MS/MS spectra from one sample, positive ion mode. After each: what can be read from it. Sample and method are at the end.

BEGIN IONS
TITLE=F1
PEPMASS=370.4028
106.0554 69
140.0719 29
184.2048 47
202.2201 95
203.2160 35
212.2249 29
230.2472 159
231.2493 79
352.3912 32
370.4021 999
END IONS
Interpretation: Ion formula probably C24H52NO+. Observed at 7.1 min.

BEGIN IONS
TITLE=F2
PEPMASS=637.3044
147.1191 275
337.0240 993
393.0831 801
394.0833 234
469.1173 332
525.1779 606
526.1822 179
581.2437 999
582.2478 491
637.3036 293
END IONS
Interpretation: Ion formula probably C33H51O8P2+. Confidence 0.58. Observed at 7.5 min.
Peaks:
  637.3036 C33H51O8P2+ precursor
  581.2437 C29H43O8P2+ (loss of C4H8)
  525.1779 C25H35O8P2+
  469.1173 C21H27O8P2+
Ranked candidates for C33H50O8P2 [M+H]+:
  47% CC(C)(C)c1ccc(OP2(=O)OCC3(CO2)COP(=O)(Oc2ccc(C(C)(C)C)cc2C(C)(C)C)OC3)c(C(C)(C)C)c1
  53% not listed

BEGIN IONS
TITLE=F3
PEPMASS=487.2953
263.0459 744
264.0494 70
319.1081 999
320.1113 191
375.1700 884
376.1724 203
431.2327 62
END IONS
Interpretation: Tentatively CC(C)(C)c1cc2c(c(C(C)(C)C)c1)OP(=O)(O)Oc1c(cc(C(C)(C)C)cc1C(C)(C)C)C2 (C29H43O4P, [M+H]+). Likely class: Organic phosphoric acids and derivatives. Confidence 0.53. Observed at 6.9 min.
Peaks:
  431.2327 C25H36O4P+ (loss of C4H8)
  375.1700 C21H28O4P+
  319.1081 C17H20O4P+
  263.0459 C13H12O4P+
Ranked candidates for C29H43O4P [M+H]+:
  53% CC(C)(C)c1cc2c(c(C(C)(C)C)c1)OP(=O)(O)Oc1c(cc(C(C)(C)C)cc1C(C)(C)C)C2
  4% CC(C)(C)c1ccc2c(C(C)(C)C)c1Cc1c(C(C)(C)C)ccc(c1C(C)(C)C)OP(=O)(O)O2
  4% COP1(=O)Oc2c(cc(C(C)(C)C)cc2C(C)(C)C)-c2cc(C(C)(C)C)cc(C(C)(C)C)c2O1
  4% CC(C)(C)c1cc2c(c(C(C)(C)C)c1)Cc1c(cc(C(C)(C)C)cc1C(C)(C)C)OP(=O)(O)O2
  35% not listed

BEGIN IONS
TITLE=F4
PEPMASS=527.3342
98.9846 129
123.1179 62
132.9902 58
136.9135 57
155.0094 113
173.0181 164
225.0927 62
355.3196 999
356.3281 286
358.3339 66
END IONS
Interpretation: Likely the lipid LPG 19:0 (C25H51O9P, [M+H]+). Confidence 0.76. Observed at 7.1 min.
Peaks:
  355.3196 C22H43O3+
  225.0927 C15H13O2+
  155.0094 C3H8O5P+
  123.1179 C9H15+
  98.9846 H4O4P+

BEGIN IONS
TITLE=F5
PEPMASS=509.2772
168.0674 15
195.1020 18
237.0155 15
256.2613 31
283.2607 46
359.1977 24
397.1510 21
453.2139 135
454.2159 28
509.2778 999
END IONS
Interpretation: The ion is C29H43NaO4P+. This ion alone may not settle the call. Observed at 6.9 min.

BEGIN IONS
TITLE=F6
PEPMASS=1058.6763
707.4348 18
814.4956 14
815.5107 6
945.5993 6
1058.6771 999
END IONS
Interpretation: Ion formula probably C53H93N7NaO13+. Likely class: Peptidomimetics. This scan alone may not settle the call. Confidence 0.86. Observed at 7.8 min.
Ranked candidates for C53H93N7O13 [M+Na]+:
  20% Surfactin C, CC(C)CCCCCCCCCC1CC(O)=NC(CCC(=O)O)C(O)=NC(CC(C)C)C(O)=NC(CC(C)C)C(O)=NC(C(C)C)C(O)=NC(CC(=O)O)C(O)=NC(CC(C)C)C(O)=NC(CC(C)C)C(=O)O1
  80% not listed

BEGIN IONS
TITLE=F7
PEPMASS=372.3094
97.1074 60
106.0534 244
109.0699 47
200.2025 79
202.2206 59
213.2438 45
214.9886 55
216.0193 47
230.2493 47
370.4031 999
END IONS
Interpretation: Ion formula probably C21H42NO4+. Some main peaks are unassigned, so the spectrum may be mixed. Observed at 7.1 min.

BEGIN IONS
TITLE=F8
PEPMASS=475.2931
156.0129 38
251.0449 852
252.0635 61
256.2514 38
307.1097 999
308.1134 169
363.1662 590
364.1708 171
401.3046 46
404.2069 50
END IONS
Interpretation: The ion is C28H44O4P+. This scan alone may not settle the call. Observed at 7.2 min.

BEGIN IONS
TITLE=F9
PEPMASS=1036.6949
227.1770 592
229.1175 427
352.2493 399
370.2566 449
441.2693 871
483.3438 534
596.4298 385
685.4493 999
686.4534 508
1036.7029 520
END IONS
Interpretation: Likely formula C53H93N7O13 ([M+H]+, ion C53H94N7O13+). Confidence 0.97. Observed at 7.8 min.
Peaks:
  1036.7029 C53H94N7O13+ precursor
  227.1770 C12H23N2O2+
Ranked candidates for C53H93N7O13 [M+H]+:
  11% Surfactin C, CC(C)CCCCCCCCCC1CC(O)=NC(CCC(=O)O)C(O)=NC(CC(C)C)C(O)=NC(CC(C)C)C(O)=NC(C(C)C)C(O)=NC(CC(=O)O)C(O)=NC(CC(C)C)C(O)=NC(CC(C)C)C(=O)O1
  11% CCCCCCCCCCCCC1CC(=O)NC(CCC(=O)O)C(=O)NC(CC(C)C)C(=O)NC(CC(C)C)C(=O)NC(C(C)C)C(=O)NC(CC(=O)O)C(=O)NC(CC(C)C)C(=O)NC(CC(C)C)C(=O)O1
  6% CCC(C)CCCCCCCCC1CC(O)=NC(CCC(=O)O)C(O)=NC(CC(C)C)C(O)=NC(CC(C)C)C(O)=NC(C(C)C)C(O)=NC(CC(=O)O)C(O)=NC(CC(C)C)C(O)=NC(CC(C)C)C(=O)O1
  4% CC(C)CCCCCCCCCCC1OC(=O)C(CC(C)C)NC(=O)C(CC(C)C)NC(=O)C(CC(=O)O)NC(=O)C(C(C)C)NC(=O)C(CC(C)C)NC(=O)C(CC(C)C)NC(=O)C(CCC(=O)O)NC1=O
  68% not listed

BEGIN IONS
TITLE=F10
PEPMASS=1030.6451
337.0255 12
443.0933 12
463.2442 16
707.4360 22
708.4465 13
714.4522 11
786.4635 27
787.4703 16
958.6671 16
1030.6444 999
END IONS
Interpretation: Likely formula C51H89N7O13 ([M+Na]+, ion C51H89N7NaO13+). This scan alone may not settle the call. Confidence 0.84. Observed at 7.4 min.
Ranked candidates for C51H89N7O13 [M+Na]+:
  11% CCC(C)C1NC(=O)C(CC(C)C)NC(=O)C(CC(=O)O)NC(=O)C(C(C)C)NC(=O)C(CC(C)C)NC(=O)C(CC(C)C)NC(=O)C(CCC(=O)O)NC(=O)CC(CCCCCCCC(C)C)OC1=O
  9% Surfactin A, CC(C)CCCCCCCC1CC(=O)NC(CCC(=O)O)C(=O)NC(CC(C)C)C(=O)NC(CC(C)C)C(=O)NC(C(C)C)C(=O)NC(CC(=O)O)C(=O)NC(CC(C)C)C(=O)NC(CC(C)C)C(=O)O1
  6% CCC(C)CCCCCCC1CC(=O)NC(CCC(=O)O)C(=O)NC(CC(C)C)C(=O)NC(CC(C)C)C(=O)NC(C(C)C)C(=O)NC(CC(=O)O)C(=O)NC(CC(C)C)C(=O)NC(CC(C)C)C(=O)O1
  5% CCC(C)CCCCCCC1CC(=O)NC(CCC(=O)O)C(=O)NC(CC(C)C)C(=O)NC(CC(C)C)C(=O)NC(C(C)C)C(=O)NC(CC(=O)O)C(=O)NC(CC(C)C)C(=O)NC(C(C)CC)C(=O)O1
  69% not listed

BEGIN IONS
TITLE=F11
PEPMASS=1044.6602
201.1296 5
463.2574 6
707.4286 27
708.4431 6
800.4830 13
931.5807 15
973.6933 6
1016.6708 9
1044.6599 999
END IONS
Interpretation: Likely Surfactin B, CC(C)CCCCCCCCC1CC(=O)NC(CCC(=O)O)C(=O)NC(CC(C)C)C(=O)NC(CC(C)C)C(=O)NC(C(C)C)C(=O)NC(CC(=O)O)C(=O)NC(CC(C)C)C(=O)NC(CC(C)C)C(=O)O1 or a close isomer (C52H91N7O13, [M+Na]+). This scan alone may not settle the call. Confidence 0.77. Observed at 7.6 min.
Peaks:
  1044.6599 C52H91N7NaO13+ precursor
  1016.6708 C51H91N7NaO12+ (loss of CO)
  201.1296 C14H17O+
Ranked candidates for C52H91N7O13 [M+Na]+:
  42% Surfactin B, CC(C)CCCCCCCCC1CC(=O)NC(CCC(=O)O)C(=O)NC(CC(C)C)C(=O)NC(CC(C)C)C(=O)NC(C(C)C)C(=O)NC(CC(=O)O)C(=O)NC(CC(C)C)C(=O)NC(CC(C)C)C(=O)O1
  4% Surfactin, CCCCCCCCCCCC1CC(=O)NC(CCC(=O)O)C(=O)NC(CC(C)C)C(=O)NC(CC(C)C)C(=O)NC(C(C)C)C(=O)NC(CC(=O)O)C(=O)NC(CC(C)C)C(=O)NC(CC(C)C)C(=O)O1
  54% not listed

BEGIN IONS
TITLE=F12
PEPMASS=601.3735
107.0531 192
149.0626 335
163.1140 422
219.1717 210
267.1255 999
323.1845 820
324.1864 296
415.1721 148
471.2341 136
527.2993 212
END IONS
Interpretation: Likely formula C35H52O8 ([M+H]+, ion C35H53O8+). This scan alone may not settle the call. Confidence 0.74. Observed at 7.4 min.
Peaks:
  527.2993 C31H43O7+ (loss of C4H10O)
  323.1845 C18H27O5+
  267.1255 C14H19O5+

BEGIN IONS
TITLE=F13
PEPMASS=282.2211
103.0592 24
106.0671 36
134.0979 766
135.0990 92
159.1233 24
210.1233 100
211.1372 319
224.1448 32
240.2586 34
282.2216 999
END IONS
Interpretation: Likely formula C20H27N ([M+H]+, ion C20H28N+). This scan alone may not settle the call. Confidence 0.92. Observed at 7.6 min.
Peaks:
  282.2216 C20H28N+ precursor
  224.1448 C16H18N+ (loss of C4H10)
  134.0979 C9H12N+
Ranked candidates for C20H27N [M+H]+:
  29% N-phenyl-4-(2,4,4-trimethylpentan-2-yl)aniline, CC(C)(C)CC(C)(C)c1ccc(Nc2ccccc2)cc1
  3% DBDPA, CC(C)(C)c1ccc(Nc2ccc(C(C)(C)C)cc2)cc1
  68% not listed

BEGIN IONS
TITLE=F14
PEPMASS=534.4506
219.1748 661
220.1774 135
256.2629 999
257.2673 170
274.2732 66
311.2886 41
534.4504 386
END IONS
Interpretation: Ion formula probably C33H60NO4+. Confidence 0.52. Observed at 7.0 min.
Peaks:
  534.4504 C33H60NO4+ precursor
  274.2732 C16H36NO2+
  256.2629 C16H34NO+
  219.1748 C15H23O+
Ranked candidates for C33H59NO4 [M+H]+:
  13% CCCCCCCCCCCCN(CCO)CCOC(=O)CCc1cc(C(C)(C)C)c(O)c(C(C)(C)C)c1 (in silico)
  87% not listed

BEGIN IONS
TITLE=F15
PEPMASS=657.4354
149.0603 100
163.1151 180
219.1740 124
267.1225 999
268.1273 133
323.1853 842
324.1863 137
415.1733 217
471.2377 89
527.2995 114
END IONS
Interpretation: Tentatively CC(C)(C)c1cc(CCC(=O)OCC(CO)(CO)COC(=O)CCc2cc(C(C)(C)C)c(O)c(C(C)(C)C)c2)cc(C(C)(C)C)c1O (C39H60O8, [M+H]+). Confidence 0.65. Observed at 7.4 min.
Peaks:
  527.2995 C31H43O7+
  471.2377 C27H35O7+
  415.1733 C23H27O7+
  323.1853 C18H27O5+
  267.1225 C14H19O5+
  219.1740 C15H23O+
  149.0603 C9H9O2+
Ranked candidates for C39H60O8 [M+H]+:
  65% CC(C)(C)c1cc(CCC(=O)OCC(CO)(CO)COC(=O)CCc2cc(C(C)(C)C)c(O)c(C(C)(C)C)c2)cc(C(C)(C)C)c1O
  7% CC(C)(C)c1cc(CCC(=O)OCC(C)(COC(=O)CCc2cc(C(C)(C)C)c(O)c(C(C)(C)C)c2)C(O)O)cc(C(C)(C)C)c1O
  28% not listed

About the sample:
Organism: Bacillus subtilis
Acquired on: maXis
Strain: EA-CB0015
Genotype: morphotype ML
Dataset: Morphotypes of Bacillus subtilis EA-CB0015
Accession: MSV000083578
